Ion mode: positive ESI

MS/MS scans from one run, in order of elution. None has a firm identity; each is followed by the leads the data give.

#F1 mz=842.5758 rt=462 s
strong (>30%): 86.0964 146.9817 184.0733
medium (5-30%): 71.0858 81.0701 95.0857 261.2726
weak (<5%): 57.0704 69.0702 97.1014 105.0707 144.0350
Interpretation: By mass alone: 95.0857 C7H11+, 86.0964 C5H12N+, 81.0701 C6H9+, 71.0858 C5H11+.

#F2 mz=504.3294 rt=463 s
strong (>30%): 504.3289 [C27H47NNaO6+ (precursor)]
medium (5-30%): 224.0893 [C9H15NNaO4+]
weak (<5%): 54.9604 89.0601 135.0627 172.7978 202.1074 [C9H16NO4+] 218.1654
Interpretation: Ion C27H47NNaO6+, likely [M+Na]+ of C27H47NO6; structure open. This scan alone may not settle the call.

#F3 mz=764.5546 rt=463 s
strong (>30%): 86.0965 [C5H12N+] 146.9817 [C2H5NaO4P+] 184.0735 186.0782
medium (5-30%): 67.0546 [C5H7+] 69.0702 [C5H9+] 81.0700 [C6H9+] 83.0856 [C6H11+] 91.0541 [C7H7+] 93.0698 [C7H9+] 95.0855 [C7H11+] 185.0774 279.2681 [C19H35O+] 705.4808 [C39H71NaO7P+ loss of C3H9N]
Interpretation: Best ion formula, uncertain: C42H80NNaO7P+.

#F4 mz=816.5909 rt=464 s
strong (>30%): 184.0732
medium (5-30%): 69.0702 [C5H9+] 83.0856 [C6H11+] 86.0965 [C5H12N+] 124.9996 146.9817 [C2H5NaO4P+] 185.0769
weak (<5%): 55.0546 57.0703 [C4H9+] 71.0858 97.1011 [C7H13+] 111.1169 186.0779 757.5099
Interpretation: Best ion formula, uncertain: C46H84NNaO7P+.

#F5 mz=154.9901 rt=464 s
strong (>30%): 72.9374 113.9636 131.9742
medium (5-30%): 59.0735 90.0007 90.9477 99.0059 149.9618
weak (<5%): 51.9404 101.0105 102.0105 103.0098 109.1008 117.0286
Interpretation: Likely inorganic or metal-containing ion.

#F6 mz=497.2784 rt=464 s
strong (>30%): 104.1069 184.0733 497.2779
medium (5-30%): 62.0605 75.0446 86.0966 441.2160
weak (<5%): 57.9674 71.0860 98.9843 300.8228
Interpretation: Neutral losses: C4H8 to 441.2160. By mass alone: 104.1069 C5H14NO+, 86.0966 C5H12N+, 75.0446 C3H7O2+, 71.0860 C5H11+, 62.0605 C2H8NO+. Often a marker: 104.1069 (choline); isomers are possible.

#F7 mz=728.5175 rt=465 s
strong (>30%): 86.0966 [C5H12N+] 146.9818 [C2H5NaO4P+] 184.0732
medium (5-30%): 57.0704 [C4H9+] 69.0702 [C5H9+] 71.0858 [C5H11+] 81.0701 [C6H9+] 85.1013 [C6H13+] 95.0859 [C7H11+] 109.1016 [C8H13+] 264.2689 [C18H34N+] 337.2721 [C19H38NaO3+] 390.8985 545.4522 [C33H62NaO4+ loss of C5H14NO4P]
Interpretation: Best ion formula, uncertain: C38H76NNaO8P+.

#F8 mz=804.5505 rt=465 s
strong (>30%): 86.0965 [C5H12N+] 146.9817 [C2H5NaO4P+] 621.4854
medium (5-30%): 57.0703 [C4H9+] 71.0858 [C5H11+] 81.0700 [C6H9+] 91.0542 [C7H7+] 95.0854 [C7H11+] 184.0732 313.2727 [C19H37O3+] 622.4889 745.4780 [C41H71NaO8P+ loss of C3H9N]
weak (<5%): 71.0732 804.5519 [C44H80NNaO8P+ (precursor)]
Interpretation: Tentatively the lipid PC 36:4 (C44H80NO8P, [M+Na]+).

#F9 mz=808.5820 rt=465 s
strong (>30%): 86.0965 [C5H12N+] 146.9817 [C2H5NaO4P+] 184.0733
medium (5-30%): 124.9998 625.5166
weak (<5%): 57.0703 60.0812 67.0545 71.0732 71.0858 81.0700 [C6H9+] 95.0855 [C7H11+] 185.0768 749.5089
Interpretation: Best ion formula, uncertain: C44H84NNaO8P+.

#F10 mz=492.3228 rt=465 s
strong (>30%): 251.0466 [C12H12O4P+] 307.1088 [C16H20O4P+ loss of C12H27N] 363.1723 [C20H28O4P+ loss of C8H19N] 419.2345 [C24H36O4P+ loss of C4H11N]
medium (5-30%): 57.0704 [C4H9+] 364.1761 420.2362 475.2960 [C28H44O4P+ loss of NH3]
weak (<5%): 252.0505 308.1133
Interpretation: [M+NH4]+ of C28H43O4P; best candidate, uncertain: bis(2,4-ditert-butylphenyl) hydrogen phosphate, CC(C)(C)c1ccc(OP(=O)(O)Oc2ccc(C(C)(C)C)cc2C(C)(C)C)c(C(C)(C)C)c1.
Ranked candidates for C28H43O4P [M+NH4]+: 64% bis(2,4-ditert-butylphenyl) hydrogen phosphate, CC(C)(C)c1ccc(OP(=O)(O)Oc2ccc(C(C)(C)C)cc2C(C)(C)C)c(C(C)(C)C)c1 | 4% bis(2,6-ditert-butylphenyl) hydrogen phosphate, CC(C)(C)c1cccc(C(C)(C)C)c1OP(=O)(O)Oc1c(C(C)(C)C)cccc1C(C)(C)C | 3% bis(3,5-ditert-butylphenyl) hydrogen phosphate, CC(C)(C)c1cc(OP(=O)(O)Oc2cc(C(C)(C)C)cc(C(C)(C)C)c2)cc(C(C)(C)C)c1 | 29% other

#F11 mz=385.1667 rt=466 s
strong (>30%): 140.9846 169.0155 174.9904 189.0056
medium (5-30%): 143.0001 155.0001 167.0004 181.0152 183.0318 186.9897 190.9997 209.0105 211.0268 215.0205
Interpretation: Likely nickel adduct ion: NiC14H35N2O4S+.

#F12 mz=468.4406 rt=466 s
strong (>30%): 311.2938 [C20H39O2+ loss of C9H19NO] 368.3524 [C23H46NO2+ loss of C6H12O] 468.4411 [C29H58NO3+ (precursor)]
medium (5-30%): 62.0604 [C2H8NO+] 85.0649 [C5H9O+] 102.0913 [C5H12NO+] 123.1166 [C9H15+] 312.2975 328.3206 [C20H42NO2+ loss of C9H16O] 369.3556
weak (<5%): 57.0704 [C4H9+] 81.0700 [C6H9+] 83.0853 84.0809 [C5H10N+]
Interpretation: Likely CCCCCCCCCCCCCCCCCC(=O)OCCN1C(C)(C)CC(O)CC1(C)C or a close isomer (C29H57NO3, [M+H]+). Class: Fatty Acyls.
Ranked candidates for C29H57NO3 [M+H]+: 72% CCCCCCCCCCCCCCCCCC(=O)OCCN1C(C)(C)CC(O)CC1(C)C | 28% other

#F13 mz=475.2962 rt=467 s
strong (>30%): 251.0466 [C12H12O4P+] 307.1088 [C16H20O4P+ loss of C12H24] 363.1722 [C20H28O4P+ loss of C8H16]
medium (5-30%): 57.0703 [C4H9+] 184.0731 364.1750 419.2337 [C24H36O4P+ loss of C4H8]
weak (<5%): 52.0477 53.9990 83.9573 298.9798 375.3979
Interpretation: [M+H]+ of C28H43O4P; best candidate, uncertain: bis(2,4-ditert-butylphenyl) hydrogen phosphate, CC(C)(C)c1ccc(OP(=O)(O)Oc2ccc(C(C)(C)C)cc2C(C)(C)C)c(C(C)(C)C)c1.
Ranked candidates for C28H43O4P [M+H]+: 58% bis(2,4-ditert-butylphenyl) hydrogen phosphate, CC(C)(C)c1ccc(OP(=O)(O)Oc2ccc(C(C)(C)C)cc2C(C)(C)C)c(C(C)(C)C)c1 | 42% other

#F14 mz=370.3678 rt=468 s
strong (>30%): 311.2938 [C20H39O2+ loss of C3H9N] 370.3681 [C23H48NO2+ (precursor)]
medium (5-30%): 312.2971
weak (<5%): 57.0704 71.0857
Interpretation: Likely Choline stearate, CCCCCCCCCCCCCCCCCC(=O)OCC[N+](C)(C)C or a close isomer (C23H48NO2, [M]+).
Ranked candidates for C23H48NO2 [M]+: 79% Choline stearate, CCCCCCCCCCCCCCCCCC(=O)OCC[N+](C)(C)C | 21% other

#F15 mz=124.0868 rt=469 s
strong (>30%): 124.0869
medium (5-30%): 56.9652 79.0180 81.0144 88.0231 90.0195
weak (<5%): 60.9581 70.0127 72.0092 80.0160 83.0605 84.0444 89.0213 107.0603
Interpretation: Best ion formula, uncertain: C6H10N3+.

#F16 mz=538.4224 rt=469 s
strong (>30%): 104.1069 [C5H14NO+]
medium (5-30%): 86.0965 [C5H12N+] 124.9997 [C2H6O4P+] 184.0731 [C5H15NO4P+] 538.4230 [C28H61NO6P+ (precursor)]
weak (<5%): 60.0812 105.1104
Interpretation: Ion C28H61NO6P+, likely [M+H]+ of C28H60NO6P; structure open.

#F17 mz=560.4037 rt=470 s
strong (>30%): 104.1070 [C5H14NO+] 501.3314 [C25H51NaO6P+ loss of C3H9N]
medium (5-30%): 86.0965 [C5H12N+] 502.3374 560.4043 [C28H60NNaO6P+ (precursor)]
weak (<5%): 121.1133 145.8604 146.9815 [C2H5NaO4P+] 341.3653 455.3212
Interpretation: Likely the lipid LPC O-20:0 (C28H60NO6P, [M+Na]+).

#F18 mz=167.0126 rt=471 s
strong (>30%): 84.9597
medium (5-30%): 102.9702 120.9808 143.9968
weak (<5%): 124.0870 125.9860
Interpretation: Likely inorganic or metal-containing ion.

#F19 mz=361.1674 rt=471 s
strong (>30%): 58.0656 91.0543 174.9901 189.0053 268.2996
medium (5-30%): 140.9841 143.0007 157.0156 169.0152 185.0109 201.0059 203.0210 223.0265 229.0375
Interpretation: Likely metal adduct ion. This scan alone may not settle the call.

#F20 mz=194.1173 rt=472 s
strong (>30%): 135.0440 [C8H7O2+ loss of C3H9N] 194.1175 [C11H16NO2+ (precursor)]
medium (5-30%): 58.0655 [C3H8N+ loss of C8H8O2]
weak (<5%): 107.0491 [C7H7O+ loss of C4H9NO] 136.0473
Interpretation: [M]+ of C11H16NO2; best candidate, uncertain: (4-carboxyphenyl)methyl-trimethylazanium, C[N+](C)(C)Cc1ccc(C(=O)O)cc1.
Ranked candidates for C11H16NO2 [M]+: 58% (4-carboxyphenyl)methyl-trimethylazanium, C[N+](C)(C)Cc1ccc(C(=O)O)cc1 | 6% (3-carboxyphenyl)methyl-trimethylazanium, C[N+](C)(C)Cc1cccc(C(=O)O)c1 | 36% other

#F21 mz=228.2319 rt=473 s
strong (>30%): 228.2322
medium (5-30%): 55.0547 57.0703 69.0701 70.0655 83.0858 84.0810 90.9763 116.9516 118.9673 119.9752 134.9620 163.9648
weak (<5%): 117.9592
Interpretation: Best ion formula, uncertain: C14H30NO+. This scan alone may not settle the call.

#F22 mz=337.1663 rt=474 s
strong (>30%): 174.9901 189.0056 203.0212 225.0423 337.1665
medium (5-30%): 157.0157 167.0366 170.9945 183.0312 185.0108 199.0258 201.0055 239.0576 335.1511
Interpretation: Likely metal adduct ion.

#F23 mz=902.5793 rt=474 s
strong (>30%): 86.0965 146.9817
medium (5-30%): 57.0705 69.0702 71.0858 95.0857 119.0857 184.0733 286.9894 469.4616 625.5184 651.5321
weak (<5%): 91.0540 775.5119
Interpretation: By mass alone: 119.0857 C9H11+, 95.0857 C7H11+, 86.0965 C5H12N+, 71.0858 C5H11+, 69.0702 C5H9+, 57.0705 C4H9+.

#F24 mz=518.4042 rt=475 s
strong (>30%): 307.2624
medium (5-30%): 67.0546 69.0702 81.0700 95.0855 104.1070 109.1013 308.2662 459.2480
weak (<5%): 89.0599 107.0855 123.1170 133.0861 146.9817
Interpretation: Ion C28H56NO7+, likely [M+NH4]+ of C28H52O7; structure open. Some main peaks are unassigned, so the spectrum may be mixed.

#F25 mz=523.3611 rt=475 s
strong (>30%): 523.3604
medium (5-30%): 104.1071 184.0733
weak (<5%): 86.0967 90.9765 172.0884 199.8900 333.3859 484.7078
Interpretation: By mass alone: 104.1071 C5H14NO+, 86.0967 C5H12N+. Often a marker: 104.1071 (choline); isomers are possible.

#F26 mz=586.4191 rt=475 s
strong (>30%): 104.1069 [C5H14NO+] 527.3469 [C27H53NaO6P+ loss of C3H9N]
medium (5-30%): 86.0965 [C5H12N+] 146.9821 [C2H5NaO4P+] 586.4171 [C30H62NNaO6P+ (precursor)]
weak (<5%): 202.1570 402.6686 528.3488 539.1592
Interpretation: Likely the lipid LPC O-22:1 (C30H62NO6P, [M+Na]+).

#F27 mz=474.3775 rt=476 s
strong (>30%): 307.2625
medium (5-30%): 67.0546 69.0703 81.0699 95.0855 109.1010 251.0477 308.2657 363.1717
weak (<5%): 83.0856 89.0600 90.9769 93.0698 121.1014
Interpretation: Ion C26H52NO6+, likely [M+NH4]+ of C26H48O6; structure open. Some main peaks are unassigned, so the spectrum may be mixed.

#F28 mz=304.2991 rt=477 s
strong (>30%): 304.2990 [C21H38N+ (precursor)]
medium (5-30%): 80.0497 [C5H6N+] 90.9764 91.0543 [C7H7+]
weak (<5%): 71.0857 [C5H11+] 102.8916 113.0596 161.1298 187.9121 212.2371 [C14H30N+ loss of C7H8] 221.8815
Interpretation: Tentatively Benzododecinium, CCCCCCCCCCCC[N+](C)(C)Cc1ccccc1 or a related isomer (C21H38N, [M]+).
Ranked candidates for C21H38N [M]+: 32% Benzododecinium, CCCCCCCCCCCC[N+](C)(C)Cc1ccccc1 | 10% Cetylpyridinium, CCCCCCCCCCCCCCCC[n+]1ccccc1 | 58% other

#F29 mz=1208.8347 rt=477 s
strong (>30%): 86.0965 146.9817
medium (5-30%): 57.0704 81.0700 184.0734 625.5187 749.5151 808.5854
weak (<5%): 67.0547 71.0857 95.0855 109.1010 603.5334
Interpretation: By mass alone: 86.0965 C5H12N+, 81.0700 C6H9+, 57.0704 C4H9+.
